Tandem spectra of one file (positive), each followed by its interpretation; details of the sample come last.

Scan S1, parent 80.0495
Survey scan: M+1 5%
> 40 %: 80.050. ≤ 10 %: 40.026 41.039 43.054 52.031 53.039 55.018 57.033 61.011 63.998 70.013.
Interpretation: Peaks explained: 53.039 C4H5+, 41.039 C3H5+. Best ion formula, uncertain: C5H6N+. It comes off at 2.5 min. Energy setting: 30.

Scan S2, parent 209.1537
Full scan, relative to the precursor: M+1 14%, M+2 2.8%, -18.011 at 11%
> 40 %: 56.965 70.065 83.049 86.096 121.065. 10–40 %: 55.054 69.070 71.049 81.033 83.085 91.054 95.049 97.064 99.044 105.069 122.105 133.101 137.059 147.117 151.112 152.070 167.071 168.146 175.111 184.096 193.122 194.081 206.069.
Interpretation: Low-mass fragments fit 121.065 C8H9O+, 86.096 C5H12N+, 83.049 C5H7O+. Possible markers: 86.096 (leucine or isoleucine immonium). It comes off at 2.5 min. Energy setting: 30.

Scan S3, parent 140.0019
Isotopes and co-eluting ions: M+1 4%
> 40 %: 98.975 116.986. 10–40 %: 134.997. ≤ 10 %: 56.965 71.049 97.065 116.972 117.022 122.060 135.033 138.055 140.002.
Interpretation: Likely inorganic or metal-containing ion. It comes off at 2.5 min. Energy setting: 30.

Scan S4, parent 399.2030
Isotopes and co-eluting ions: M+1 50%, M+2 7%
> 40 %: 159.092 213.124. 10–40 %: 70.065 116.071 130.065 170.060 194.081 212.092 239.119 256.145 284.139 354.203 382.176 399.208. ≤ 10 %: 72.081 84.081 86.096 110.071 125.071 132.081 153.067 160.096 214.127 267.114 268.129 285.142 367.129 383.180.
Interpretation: Assigned ions: 213.124 C10H17N2O3+, 159.092 C10H11N2+, 70.065 C4H8N+. Likely NC(Cc1c[nH]c2ccccc12)C(=O)N1CCCC1C(=O)N1CCCC1C(=O)O or a close isomer (C21H26N4O4, [M+H]+). It comes off at 2.6 min. Energy setting: 30.
Chance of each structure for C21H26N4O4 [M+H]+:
0.75 NC(Cc1c[nH]c2ccccc12)C(=O)N1CCCC1C(=O)N1CCCC1C(=O)O
0.25 other

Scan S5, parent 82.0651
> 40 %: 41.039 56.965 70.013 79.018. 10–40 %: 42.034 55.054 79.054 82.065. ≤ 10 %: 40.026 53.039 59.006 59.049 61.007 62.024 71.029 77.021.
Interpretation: Best ion formula, uncertain: C5H8N+. The call may need more than this one scan. The spectrum may be mixed. It comes off at 2.6 min. Energy setting: 30.

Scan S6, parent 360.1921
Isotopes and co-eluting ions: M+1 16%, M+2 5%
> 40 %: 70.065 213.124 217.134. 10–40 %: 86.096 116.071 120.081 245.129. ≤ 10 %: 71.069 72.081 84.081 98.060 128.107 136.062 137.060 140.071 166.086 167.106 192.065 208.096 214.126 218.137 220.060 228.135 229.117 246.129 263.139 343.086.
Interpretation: Fragments: 213.124 C10H17N2O3+, 70.065 C4H8N+. Likely Phe-Pro-Pro, NC(Cc1ccccc1)C(=O)N1CCCC1C(=O)N1CCCC1C(=O)O or a close isomer (C19H25N3O4, [M+H]+). Likely class: Polypeptides. It comes off at 2.6 min. Energy setting: 30.
Chance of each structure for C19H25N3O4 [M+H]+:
0.73 Phe-Pro-Pro, NC(Cc1ccccc1)C(=O)N1CCCC1C(=O)N1CCCC1C(=O)O
0.27 other

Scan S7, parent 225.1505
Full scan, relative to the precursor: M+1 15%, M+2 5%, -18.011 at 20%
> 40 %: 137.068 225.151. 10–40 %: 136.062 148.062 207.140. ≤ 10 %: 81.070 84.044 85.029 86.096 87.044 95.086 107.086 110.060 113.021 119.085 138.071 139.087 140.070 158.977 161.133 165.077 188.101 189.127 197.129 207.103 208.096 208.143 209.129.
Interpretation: Precursor loses H2O to 207.140. Low-mass fragments fit 95.086 C7H11+. It comes off at 2.6 min. Energy setting: 30.

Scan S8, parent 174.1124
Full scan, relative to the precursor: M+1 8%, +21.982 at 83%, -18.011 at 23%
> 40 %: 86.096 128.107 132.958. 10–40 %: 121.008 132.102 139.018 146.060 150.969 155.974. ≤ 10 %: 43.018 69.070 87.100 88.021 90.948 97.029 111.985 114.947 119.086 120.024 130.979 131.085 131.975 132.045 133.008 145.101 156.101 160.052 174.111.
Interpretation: Fragments: 128.107 C7H14NO+, 86.096 C5H12N+. C8H16NO3+; most likely C8H15NO3 as [M+H]+. No structure assigned. It comes off at 2.6 min. Energy setting: 30.
Chance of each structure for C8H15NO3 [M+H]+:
0.26 N-Acetyl-allo-isoleucine, CCC(C)C(NC(C)=O)C(=O)O
0.13 N-acetyl-l-leucine, CC(=O)NC(CC(C)C)C(=O)O
0.61 other

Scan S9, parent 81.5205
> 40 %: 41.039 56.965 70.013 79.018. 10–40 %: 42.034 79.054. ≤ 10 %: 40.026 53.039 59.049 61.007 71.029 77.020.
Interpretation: No confident match or formula. It comes off at 2.6 min. Energy setting: 30.

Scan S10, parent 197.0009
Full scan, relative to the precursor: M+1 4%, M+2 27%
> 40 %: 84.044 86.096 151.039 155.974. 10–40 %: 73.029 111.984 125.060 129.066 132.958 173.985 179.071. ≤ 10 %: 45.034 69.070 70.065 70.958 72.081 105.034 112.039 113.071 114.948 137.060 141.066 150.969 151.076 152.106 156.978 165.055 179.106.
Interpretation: No annotation. It comes off at 2.6 min. Energy setting: 30.

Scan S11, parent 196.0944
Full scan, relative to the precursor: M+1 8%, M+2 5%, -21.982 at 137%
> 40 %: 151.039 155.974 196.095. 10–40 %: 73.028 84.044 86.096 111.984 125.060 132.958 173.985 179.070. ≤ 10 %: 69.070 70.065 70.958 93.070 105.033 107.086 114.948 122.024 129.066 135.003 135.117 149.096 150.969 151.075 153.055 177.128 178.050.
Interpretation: The ion is C8H15NNaO3+. Another ion of the same compound would help confirm this. It comes off at 2.6 min. Energy setting: 30.

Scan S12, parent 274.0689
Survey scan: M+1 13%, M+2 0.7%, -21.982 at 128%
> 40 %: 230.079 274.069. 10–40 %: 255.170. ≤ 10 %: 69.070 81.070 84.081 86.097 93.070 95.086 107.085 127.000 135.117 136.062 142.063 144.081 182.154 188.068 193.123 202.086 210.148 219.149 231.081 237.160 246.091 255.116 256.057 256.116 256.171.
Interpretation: Peaks explained: 230.079 C11H13NNaO3+, 188.068 C9H11NNaO2+, 142.063 C8H9NNa+, 127.000 C3H4NaO4+. [M+Na]+ of C12H13NO5; a weak lead is n-carboxyacetyl-d-phenylalanine, O=C(O)CC(=O)NC(Cc1ccccc1)C(=O)O or something close to it. Likely class: Carboxylic acids and derivatives. It comes off at 2.6 min. Energy setting: 30.
Chance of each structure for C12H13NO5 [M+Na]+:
0.40 n-carboxyacetyl-d-phenylalanine, O=C(O)CC(=O)NC(Cc1ccccc1)C(=O)O
0.60 other

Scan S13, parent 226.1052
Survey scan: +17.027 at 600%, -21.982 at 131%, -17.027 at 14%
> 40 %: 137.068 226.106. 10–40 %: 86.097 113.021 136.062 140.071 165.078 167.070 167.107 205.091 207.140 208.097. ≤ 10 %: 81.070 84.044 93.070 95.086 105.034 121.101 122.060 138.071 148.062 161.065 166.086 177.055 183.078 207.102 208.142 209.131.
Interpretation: The ion is C9H17NNaO4+. Another ion of the same compound would help confirm this. It comes off at 2.6 min. Energy setting: 30.

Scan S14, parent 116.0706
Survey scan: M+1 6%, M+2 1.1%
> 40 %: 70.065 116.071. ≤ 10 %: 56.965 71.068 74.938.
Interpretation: Tentatively Proline, O=C(O)C1CCCN1 (C5H9NO2, [M+H]+). Likely class: Carboxylic acids and derivatives. It comes off at 2.6 min. Energy setting: 30.
Chance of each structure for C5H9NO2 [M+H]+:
0.54 Proline, O=C(O)C1CCCN1
0.46 other

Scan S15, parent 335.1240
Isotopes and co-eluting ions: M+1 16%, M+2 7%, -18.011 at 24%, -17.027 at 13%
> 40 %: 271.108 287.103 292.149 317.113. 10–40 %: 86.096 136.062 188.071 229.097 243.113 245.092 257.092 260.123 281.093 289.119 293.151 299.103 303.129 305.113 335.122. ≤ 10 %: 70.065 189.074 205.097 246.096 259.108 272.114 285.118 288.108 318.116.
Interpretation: Fragments: 317.113 C16H17N2O5+, 287.103 C15H15N2O4+, 271.108 C15H15N2O3+. Best ion formula, uncertain: C16H19N2O6+. It comes off at 2.6 min. Energy setting: 30.

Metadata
Organism: Medicago sativa (alfalfa silage)
Mass spectrometer: Thermo Orbitrap Exploris 120
Material: alfalfa silage
Treatment: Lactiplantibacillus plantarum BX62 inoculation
Method: positive mode
Run details: sample source: BX62 Silage; factor: BX62 inoculation; chromatography: Reversed phase; Phenomenex Kinetex HILIC (50 x 2.1 mm, 2.6 μm)
Study: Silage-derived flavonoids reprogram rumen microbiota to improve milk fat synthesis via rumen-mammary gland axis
